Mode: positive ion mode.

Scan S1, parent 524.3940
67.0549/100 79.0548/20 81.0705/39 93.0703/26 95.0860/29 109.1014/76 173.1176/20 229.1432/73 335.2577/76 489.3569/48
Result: Tentative composition C30H54NO6+. CE 27.5.
Peak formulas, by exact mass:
- 67.0549 C5H7+
- 79.0548 C6H7+
- 81.0705 C6H9+
- 93.0703 C7H9+
- 95.0860 C7H11+
- 109.1014 C8H13+
- 173.1176 C9H17O3+
- 229.1432 C12H21O4+
- 335.2577 C21H35O3+ loss of C9H19NO3
- 489.3569 C30H49O5+ loss of H2O + NH3

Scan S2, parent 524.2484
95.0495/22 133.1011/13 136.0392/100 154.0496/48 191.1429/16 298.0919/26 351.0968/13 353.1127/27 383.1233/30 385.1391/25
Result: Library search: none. No confident formula. Low-mass fragments fit 154.0496 C7H8NO3+, 136.0392 C7H6NO2+, 133.1011 C10H13+, 95.0495 C6H7O+. CE 27.5.

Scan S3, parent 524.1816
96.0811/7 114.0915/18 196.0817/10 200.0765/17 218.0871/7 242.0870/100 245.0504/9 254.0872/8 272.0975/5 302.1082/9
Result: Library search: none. No confident formula. Losses from the precursor: C12H20O10 to 200.0765. Low-mass fragments fit 114.0915 C6H12NO+, 96.0811 C6H10N+. CE 27.5.

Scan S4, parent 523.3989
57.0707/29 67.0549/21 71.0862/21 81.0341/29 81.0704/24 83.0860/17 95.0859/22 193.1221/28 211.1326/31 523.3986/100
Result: Tentative composition C31H55O6+. Estimated probability 0.81. CE 27.5.
Peak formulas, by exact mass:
- 57.0707 C4H9+
- 67.0549 C5H7+
- 71.0862 C5H11+
- 81.0341 C5H5O+
- 81.0704 C6H9+
- 83.0860 C6H11+
- 95.0859 C7H11+
- 193.1221 C12H17O2+
- 211.1326 C12H19O3+
- 523.3986 C31H55O6+ precursor

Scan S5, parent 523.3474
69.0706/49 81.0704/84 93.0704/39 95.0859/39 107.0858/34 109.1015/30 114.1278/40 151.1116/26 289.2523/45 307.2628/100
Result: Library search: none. No confident formula. Low-mass fragments fit 151.1116 C10H15O+, 114.1278 C7H16N+, 109.1015 C8H13+, 107.0858 C8H11+, 95.0859 C7H11+, 93.0704 C7H9+, 81.0704 C6H9+. CE 27.5.

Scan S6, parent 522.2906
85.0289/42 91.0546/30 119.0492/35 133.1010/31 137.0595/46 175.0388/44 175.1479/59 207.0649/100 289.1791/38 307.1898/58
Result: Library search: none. No confident formula. Low-mass fragments fit 133.1010 C10H13+, 91.0546 C7H7+, 85.0289 C4H5O2+. Commonly read as 91.0546 (benzyl or tropylium), though other structures fit. CE 27.5.

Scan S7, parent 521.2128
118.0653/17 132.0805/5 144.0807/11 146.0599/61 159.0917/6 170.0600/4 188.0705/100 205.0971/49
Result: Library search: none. Tentative formulas, best first: C25H33N2O10+ (97% of fragment height); C26H37N2O5S2+ (100% of fragment height). Low-mass fragments fit 159.0917 C10H11N2+, 146.0599 C9H8NO+, 144.0807 C10H10N+, 132.0805 C9H10N+, 118.0653 C8H8N+. CE 27.5.

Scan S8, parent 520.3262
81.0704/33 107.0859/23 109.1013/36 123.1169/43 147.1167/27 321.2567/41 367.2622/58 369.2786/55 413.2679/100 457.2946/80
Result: Tentative composition C29H46NO7+. Estimated probability 0.83. CE 27.5.
Ranked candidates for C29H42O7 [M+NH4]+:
- 0.16 CC(=O)OC1OC(=O)C=C1C1CC2C(CCC3C2(C)CCC2C(C)(C)CCCC23C)C(OC(C)=O)O1
- 0.08 CC(=O)OC1CC2C(C)(CC(O)C3C4(C)CCCC(C)(C)C4CCC23C)C2=C1C(OC(C)=O)OC2=O
- 0.06 CC(=O)OCC1(C(=O)O)CCC2(C)C(=CCC3C4(C)CCC(OC(C)=O)C(C)(C)C4CCC32C)C1=O
- 0.05 CC(=O)OCC1(C)CCCC2(C)C1CCC1(C)C2CC(OC(C)=O)C2(C)C3C(=CCC12)C(=O)OC3O
- 0.05 CC(=O)OC1CC2C3(C)CCC4C(C)(C)CCCC4(C)C3CC(O)C2(C)C2=C1C(OC(C)=O)OC2=O
- 0.60 something else
Peak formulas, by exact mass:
- 81.0704 C6H9+
- 107.0859 C8H11+
- 109.1013 C8H13+
- 123.1169 C9H15+
- 147.1167 C11H15+
- 369.2786 C25H37O2+ loss of C4H9NO5
- 413.2679 C26H37O4+ loss of C3H9NO3
- 457.2946 C28H41O5+ loss of CH5NO2

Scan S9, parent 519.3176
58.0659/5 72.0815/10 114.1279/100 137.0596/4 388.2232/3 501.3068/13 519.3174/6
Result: Tentative composition C27H43N4O6+. Estimated probability 0.76. CE 27.5.
Peak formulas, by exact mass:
- 58.0659 C3H8N+
- 72.0815 C4H10N+
- 114.1279 C7H16N+
- 501.3068 C27H41N4O5+ loss of H2O
- 519.3174 C27H43N4O6+ precursor

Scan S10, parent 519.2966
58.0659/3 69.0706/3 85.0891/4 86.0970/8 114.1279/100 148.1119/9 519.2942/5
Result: Tentative composition C30H39N4O4+. Likely class: Carboxylic acids and derivatives. Estimated probability 0.71. CE 27.5.
Peak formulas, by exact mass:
- 86.0970 C5H12N+
- 114.1279 C7H16N+
- 148.1119 C10H14N+
- 519.2942 C30H39N4O4+ precursor

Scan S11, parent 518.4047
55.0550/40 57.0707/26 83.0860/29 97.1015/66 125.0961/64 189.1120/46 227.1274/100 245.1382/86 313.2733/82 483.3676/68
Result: Tentative composition C28H56NO7+. CE 27.5.
Peak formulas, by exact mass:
- 55.0550 C4H7+
- 57.0707 C4H9+
- 83.0860 C6H11+
- 97.1015 C7H13+
- 125.0961 C8H13O+
- 189.1120 C9H17O4+
- 227.1274 C12H19O4+
- 245.1382 C12H21O5+
- 313.2733 C19H37O3+
- 483.3676 C28H51O6+ loss of H2O + NH3

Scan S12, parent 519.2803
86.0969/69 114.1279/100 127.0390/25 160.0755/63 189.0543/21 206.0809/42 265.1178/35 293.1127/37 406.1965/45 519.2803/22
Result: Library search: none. Tentative formulas, best first: C26H39N4O7+ (89% of fragment height). Low-mass fragments fit 160.0755 C10H10NO+, 127.0390 C6H7O3+, 114.1279 C7H16N+, 86.0969 C5H12N+. Commonly read as 86.0969 (leucine or isoleucine immonium), though other structures fit. CE 27.5.

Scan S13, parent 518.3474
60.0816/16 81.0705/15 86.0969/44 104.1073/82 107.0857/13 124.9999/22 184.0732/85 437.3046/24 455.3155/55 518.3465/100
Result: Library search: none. Tentative formulas, best first: C30H48NO6+ (87% of fragment height). If C30H48NO6+: peaks explained: 455.3155 C29H43O4+, 437.3046 C29H41O3+, 107.0857 C8H11+, 104.1073 C5H14NO+, 86.0969 C5H12N+, 81.0705 C6H9+, 60.0816 C3H10N+. CE 27.5.

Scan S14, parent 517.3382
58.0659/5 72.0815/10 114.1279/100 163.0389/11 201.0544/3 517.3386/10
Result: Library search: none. Tentative formulas, best first: C28H45N4O5+ (69% of fragment height). Low-mass fragments fit 114.1279 C7H16N+. CE 27.5.

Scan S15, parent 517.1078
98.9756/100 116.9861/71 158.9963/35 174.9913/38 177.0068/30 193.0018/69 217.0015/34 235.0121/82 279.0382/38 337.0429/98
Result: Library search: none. No confident formula. CE 27.5.

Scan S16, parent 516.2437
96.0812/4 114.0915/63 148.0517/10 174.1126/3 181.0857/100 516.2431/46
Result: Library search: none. Tentative formulas, best first: C24H38NO11+ (96% of fragment height). Low-mass fragments fit 114.0915 C6H12NO+. CE 27.5.

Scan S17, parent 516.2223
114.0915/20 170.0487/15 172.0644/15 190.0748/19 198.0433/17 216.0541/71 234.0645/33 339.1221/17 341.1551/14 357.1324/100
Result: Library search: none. No confident formula. Low-mass fragments fit 114.0915 C6H12NO+. CE 27.5.

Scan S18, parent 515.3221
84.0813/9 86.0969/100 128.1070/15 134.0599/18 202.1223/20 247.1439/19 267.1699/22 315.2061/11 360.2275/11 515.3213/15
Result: Ion C28H43N4O5+, likely [M+H]+ of C28H42N4O5; structure open. Estimated probability 0.79. CE 27.5.
Peak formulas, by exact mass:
- 84.0813 C5H10N+
- 86.0969 C5H12N+
- 128.1070 C7H14NO+
- 134.0599 C8H8NO+
- 202.1223 C13H16NO+
- 247.1439 C14H19N2O2+
- 267.1699 C14H23N2O3+
- 315.2061 C19H27N2O2+
- 360.2275 C20H30N3O3+ loss of C8H13NO2
- 515.3213 C28H43N4O5+ precursor

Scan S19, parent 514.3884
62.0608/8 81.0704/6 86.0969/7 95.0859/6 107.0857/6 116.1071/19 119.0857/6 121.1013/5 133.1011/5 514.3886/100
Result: Ion C32H52NO4+, likely [M+H]+ of C32H51NO4; structure open. Likely class: Prenol lipids. Estimated probability 0.72. CE 27.5.
Ranked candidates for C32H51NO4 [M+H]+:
- 0.08 CCN(O)C(=O)C1(C)CCC2(C)CCC3(C)C(=CC(=O)C4C5(C)CCC(O)C(C)(C)C5CCC43C)C2C1
- 0.05 CC1(C(=O)NCCO)CCC2(C)CCC3(C)C(=CC(=O)C4C5(C)CCC(O)C(C)(C)C5CCC43C)C2C1
- 0.87 something else
Peak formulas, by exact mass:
- 62.0608 C2H8NO+
- 81.0704 C6H9+
- 86.0969 C5H12N+
- 95.0859 C7H11+
- 107.0857 C8H11+
- 116.1071 C6H14NO+
- 119.0857 C9H11+
- 121.1013 C9H13+
- 133.1011 C10H13+
- 514.3886 C32H52NO4+ precursor

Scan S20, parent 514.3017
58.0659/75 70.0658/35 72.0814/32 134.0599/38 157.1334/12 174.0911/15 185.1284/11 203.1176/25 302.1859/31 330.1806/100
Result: Tentative composition C27H40N5O5+. Estimated probability 0.61. CE 27.5.
Peak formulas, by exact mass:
- 58.0659 C3H8N+
- 70.0658 C4H8N+
- 72.0814 C4H10N+
- 134.0599 C8H8NO+
- 157.1334 C8H17N2O+
- 174.0911 C11H12NO+
- 185.1284 C9H17N2O2+
- 203.1176 C12H15N2O+
- 302.1859 C17H24N3O2+
- 330.1806 C18H24N3O3+ loss of C9H16N2O2

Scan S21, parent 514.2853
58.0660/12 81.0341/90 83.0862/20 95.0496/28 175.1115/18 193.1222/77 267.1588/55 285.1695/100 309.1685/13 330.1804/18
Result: Ion C22H44NO12+, likely [M+NH4]+ of C22H40O12; structure open. Estimated probability 0.95. CE 27.5.
Peak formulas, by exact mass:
- 81.0341 C5H5O+
- 83.0862 C6H11+
- 95.0496 C6H7O+
- 175.1115 C12H15O+
- 193.1222 C12H17O2+
- 267.1588 C15H23O4+

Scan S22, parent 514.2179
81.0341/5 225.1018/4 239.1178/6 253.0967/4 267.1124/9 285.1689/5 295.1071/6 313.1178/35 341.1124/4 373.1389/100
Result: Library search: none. Tentative formulas, best first: C26H32N3O8+ (81% of fragment height). CE 27.5.

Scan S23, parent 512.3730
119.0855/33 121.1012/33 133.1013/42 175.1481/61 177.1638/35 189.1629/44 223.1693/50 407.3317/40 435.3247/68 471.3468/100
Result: Tentative composition C32H50NO4+. Estimated probability 0.61. CE 27.5.
Peak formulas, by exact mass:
- 119.0855 C9H11+
- 121.1012 C9H13+
- 133.1013 C10H13+
- 175.1481 C13H19+
- 177.1638 C13H21+
- 223.1693 C14H23O2+
- 407.3317 C29H43O+ loss of C3H7NO3
- 471.3468 C30H47O4+ loss of C2H3N

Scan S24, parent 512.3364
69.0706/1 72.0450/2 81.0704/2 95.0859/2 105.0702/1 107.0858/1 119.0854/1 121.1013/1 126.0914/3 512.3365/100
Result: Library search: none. No confident formula. Low-mass fragments fit 126.0914 C7H12NO+, 121.1013 C9H13+, 119.0854 C9H11+, 107.0858 C8H11+, 105.0702 C8H9+, 95.0859 C7H11+, 81.0704 C6H9+. CE 27.5.

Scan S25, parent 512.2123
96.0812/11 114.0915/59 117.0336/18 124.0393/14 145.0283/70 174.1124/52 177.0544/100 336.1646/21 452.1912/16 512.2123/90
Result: Ion C24H34NO11+, likely [M+H]+ of C24H33NO11; structure open. Estimated probability 0.80. CE 27.5.
Ranked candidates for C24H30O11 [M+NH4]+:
- 0.14 COc1cc(C=CC(=O)OCC2OC(OCCC(O)C3C=CC(=O)C3)C(O)C(O)C2O)ccc1O
- 0.86 something else
Peak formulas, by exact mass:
- 96.0812 C6H10N+
- 114.0915 C6H12NO+
- 117.0336 C8H5O+
- 124.0393 C6H6NO2+
- 145.0283 C9H5O2+
- 174.1124 C8H16NO3+
- 177.0544 C10H9O3+
- 452.1912 C22H30NO9+ loss of C2H4O2
- 512.2123 C24H34NO11+ precursor

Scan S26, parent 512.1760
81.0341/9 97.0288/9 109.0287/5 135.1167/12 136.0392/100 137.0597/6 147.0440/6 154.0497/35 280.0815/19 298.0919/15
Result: Tentative composition C23H30NO12+. Estimated probability 0.83. CE 27.5.
Peak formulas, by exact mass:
- 81.0341 C5H5O+
- 97.0288 C5H5O2+
- 109.0287 C6H5O2+
- 135.1167 C10H15+
- 136.0392 C7H6NO2+
- 137.0597 C8H9O2+
- 147.0440 C9H7O2+
- 154.0497 C7H8NO3+
- 280.0815 C13H14NO6+
- 298.0919 C13H16NO7+

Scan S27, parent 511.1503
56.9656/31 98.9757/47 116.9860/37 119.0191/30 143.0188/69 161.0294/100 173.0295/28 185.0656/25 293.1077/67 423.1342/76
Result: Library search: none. No confident formula. CE 27.5.

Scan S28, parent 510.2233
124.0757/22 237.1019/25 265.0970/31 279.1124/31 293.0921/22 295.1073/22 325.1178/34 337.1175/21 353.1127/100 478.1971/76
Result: Ion C27H32N3O7+, likely [M+H]+ of C27H31N3O7; structure open. Estimated probability 0.84. CE 27.5.
Peak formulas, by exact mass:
- 124.0757 C7H10NO+
- 237.1019 C15H13N2O+
- 265.0970 C16H13N2O2+
- 279.1124 C17H15N2O2+
- 293.0921 C17H13N2O3+
- 295.1073 C17H15N2O3+
- 325.1178 C18H17N2O4+ loss of C9H15NO3
- 353.1127 C19H17N2O5+ loss of C8H15NO2
- 478.1971 C26H28N3O6+ loss of CH4O

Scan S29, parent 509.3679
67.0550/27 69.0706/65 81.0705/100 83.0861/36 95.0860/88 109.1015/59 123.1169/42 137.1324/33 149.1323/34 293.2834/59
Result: Tentative composition C26H53O9+. Estimated probability 0.58. CE 27.5.
Peak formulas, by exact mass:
- 67.0550 C5H7+
- 69.0706 C5H9+
- 81.0705 C6H9+
- 83.0861 C6H11+
- 95.0860 C7H11+
- 109.1015 C8H13+
- 123.1169 C9H15+
- 137.1324 C10H17+
- 149.1323 C11H17+

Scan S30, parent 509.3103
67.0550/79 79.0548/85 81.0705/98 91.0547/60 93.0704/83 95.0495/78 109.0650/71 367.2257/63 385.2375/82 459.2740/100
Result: Tentative composition C28H45O8+. Estimated probability 0.78. CE 27.5.
Peak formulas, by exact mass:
- 67.0550 C5H7+
- 79.0548 C6H7+
- 81.0705 C6H9+
- 91.0547 C7H7+
- 93.0704 C7H9+
- 95.0495 C6H7O+
- 109.0650 C7H9O+
- 459.2740 C27H39O6+ loss of CH6O2

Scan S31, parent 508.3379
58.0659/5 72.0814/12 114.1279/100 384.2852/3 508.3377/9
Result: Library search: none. Tentative formulas, best first: C27H46N3O6+ (66% of fragment height). Low-mass fragments fit 114.1279 C7H16N+. CE 27.5.

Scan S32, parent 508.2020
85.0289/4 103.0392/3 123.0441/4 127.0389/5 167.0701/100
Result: Tentatively Tectoruside, COc1cc(C(C)=O)ccc1OC1OC(COC2OC(CO)C(O)C(O)C2O)C(O)C(O)C1O or a related isomer (C21H30O13, [M+NH4]+). Likely class: Organooxygen compounds. Estimated probability 0.51. CE 27.5.
Ranked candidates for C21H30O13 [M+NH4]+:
- 0.13 Tectoruside, COc1cc(C(C)=O)ccc1OC1OC(COC2OC(CO)C(O)C(O)C2O)C(O)C(O)C1O
- 0.04 COc1cc(CO)cc(OC)c1OC1OC(COC(=O)CC(C)(O)CC(=O)O)C(O)C(O)C1O (in silico)
- 0.83 something else
Peak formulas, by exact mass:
- 127.0389 C6H7O3+
- 167.0701 C9H11O3+

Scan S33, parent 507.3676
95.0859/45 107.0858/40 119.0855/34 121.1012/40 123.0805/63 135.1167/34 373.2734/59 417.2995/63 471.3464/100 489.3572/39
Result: Ion C30H51O6+, likely [M+H]+ of C30H50O6; structure open. Estimated probability 0.78. CE 27.5.
Peak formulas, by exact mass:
- 95.0859 C7H11+
- 107.0858 C8H11+
- 119.0855 C9H11+
- 121.1012 C9H13+
- 123.0805 C8H11O+
- 135.1167 C10H15+
- 373.2734 C24H37O3+ loss of C6H14O3
- 417.2995 C26H41O4+ loss of C4H10O2
- 471.3464 C30H47O4+ loss of 2 H2O
- 489.3572 C30H49O5+ loss of H2O

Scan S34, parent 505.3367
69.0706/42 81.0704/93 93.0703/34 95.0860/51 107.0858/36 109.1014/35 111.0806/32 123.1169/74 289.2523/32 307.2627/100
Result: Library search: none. Tentative formulas, best first: C26H49O9+ (82% of fragment height). If right, neutral C26H48O9, [M+H]+. If C26H49O9+: main product ions: 307.2627 C20H35O2+, 123.1169 C9H15+, 111.0806 C7H11O+, 109.1014 C8H13+, 107.0858 C8H11+, 95.0860 C7H11+, 93.0703 C7H9+, 81.0704 C6H9+, 69.0706 C5H9+. CE 27.5.

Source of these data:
Source given for the study: Ziziphus jujuba
Mass spectrometer: Q Exactive
Data set: Reference metabolome of Ziziphus jujuba, several tissues, redundant spectra removed
